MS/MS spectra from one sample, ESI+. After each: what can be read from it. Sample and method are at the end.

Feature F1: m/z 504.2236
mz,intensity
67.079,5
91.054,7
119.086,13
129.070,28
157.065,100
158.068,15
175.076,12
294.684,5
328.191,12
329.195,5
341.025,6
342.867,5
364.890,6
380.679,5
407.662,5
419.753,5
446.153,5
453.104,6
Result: Precursor loses C6H8O6 to 328.191. Small ions: 129.070 C10H9+, 119.086 C9H11+, 91.054 C7H7+. It comes off at 2.3 min.

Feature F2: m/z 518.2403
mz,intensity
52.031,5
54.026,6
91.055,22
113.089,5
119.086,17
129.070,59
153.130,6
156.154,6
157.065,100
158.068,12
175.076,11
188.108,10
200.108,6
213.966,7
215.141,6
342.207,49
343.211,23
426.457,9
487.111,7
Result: Precursor loses C6H8O6 to 342.207. Small ions: 129.070 C10H9+, 119.086 C9H11+, 91.055 C7H7+. Formula candidates: C22H41NNaO9S+ (score 0.10, explains 75%). It comes off at 2.3 min.

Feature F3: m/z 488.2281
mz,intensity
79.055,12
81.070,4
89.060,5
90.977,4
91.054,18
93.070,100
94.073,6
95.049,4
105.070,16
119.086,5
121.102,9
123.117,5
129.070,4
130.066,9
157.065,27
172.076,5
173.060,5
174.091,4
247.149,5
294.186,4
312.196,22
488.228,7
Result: Best ion formula, uncertain: C26H34NO8+. It comes off at 3.2 min.
Peak assignments: 79.055 = C6H7+; 81.070 = C6H9+; 89.060 = C4H9O2+; 91.054 = C7H7+; 93.070 = C7H9+; 105.070 = C8H9+; 119.086 = C9H11+; 121.102 = C9H13+; 123.117 = C9H15+; 129.070 = C10H9+; 130.066 = C9H8N+; 157.065 = C11H9O+; 172.076 = C11H10NO+; 173.060 = C11H9O2+; 174.091 = C11H12NO+; 247.149 = C19H19+; 294.186 = C20H24NO+ (C6H10O7 lost); 312.196 = C20H26NO2+ (C6H8O6 lost); 488.228 = C26H34NO8+ (precursor)

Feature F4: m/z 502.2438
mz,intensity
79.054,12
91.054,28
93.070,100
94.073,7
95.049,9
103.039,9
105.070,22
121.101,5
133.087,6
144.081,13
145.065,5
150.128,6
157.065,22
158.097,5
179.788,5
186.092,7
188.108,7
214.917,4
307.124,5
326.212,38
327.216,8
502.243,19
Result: Best ion formula, uncertain: C27H36NO8+. It comes off at 3.2 min.
Peak assignments: 79.054 = C6H7+; 91.054 = C7H7+; 93.070 = C7H9+; 95.049 = C6H7O+; 103.039 = C4H7O3+; 105.070 = C8H9+; 121.101 = C9H13+; 144.081 = C10H10N+; 145.065 = C10H9O+; 150.128 = C10H16N+; 157.065 = C11H9O+; 158.097 = C11H12N+; 186.092 = C12H12NO+; 188.108 = C12H14NO+; 326.212 = C21H28NO2+ (C6H8O6 lost); 502.243 = C27H36NO8+ (precursor)

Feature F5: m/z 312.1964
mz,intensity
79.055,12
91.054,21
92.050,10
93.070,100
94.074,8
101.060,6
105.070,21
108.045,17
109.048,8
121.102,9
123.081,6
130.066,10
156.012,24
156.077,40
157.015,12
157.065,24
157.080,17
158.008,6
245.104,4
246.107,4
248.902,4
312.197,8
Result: The ion is C20H26NO2+. A better scan would help confirm this. It comes off at 3.4 min.
Peak assignments: 79.055 = C6H7+; 91.054 = C7H7+; 92.050 = C6H6N+; 93.070 = C7H9+; 101.060 = C5H9O2+; 105.070 = C8H9+; 108.045 = C6H6NO+; 121.102 = C9H13+ (C11H13NO2 lost); 123.081 = C8H11O+ (C12H15NO lost); 130.066 = C9H8N+ (C11H18O2 lost); 157.065 = C11H9O+ (C9H17NO lost); 312.197 = C20H26NO2+ (precursor)

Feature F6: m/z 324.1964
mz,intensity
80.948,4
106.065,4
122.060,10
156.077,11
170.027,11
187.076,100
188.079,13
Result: Best ion formula, uncertain: C21H26NO2+. It comes off at 3.9 min.
Peak assignments: 122.060 = C7H8NO+; 187.076 = C12H11O2+ (C9H15N lost)

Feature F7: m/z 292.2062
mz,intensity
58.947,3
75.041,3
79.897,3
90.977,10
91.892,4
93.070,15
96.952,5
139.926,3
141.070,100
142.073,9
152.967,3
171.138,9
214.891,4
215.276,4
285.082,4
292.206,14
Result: The ion is C21H26N+. Likely class: Naphthalenes. A better scan would help confirm this. It comes off at 4.2 min.
Peak assignments: 93.070 = C7H9+ (C14H17N lost); 141.070 = C11H9+ (C10H17N lost); 292.206 = C21H26N+ (precursor)

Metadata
Sample origin: Homo sapiens
Acquired on: Q Exactive
Study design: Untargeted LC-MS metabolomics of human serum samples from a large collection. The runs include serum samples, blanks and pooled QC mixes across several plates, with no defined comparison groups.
Material: serum
Title: U19 T1000 Serum Untargeted Metabolomics
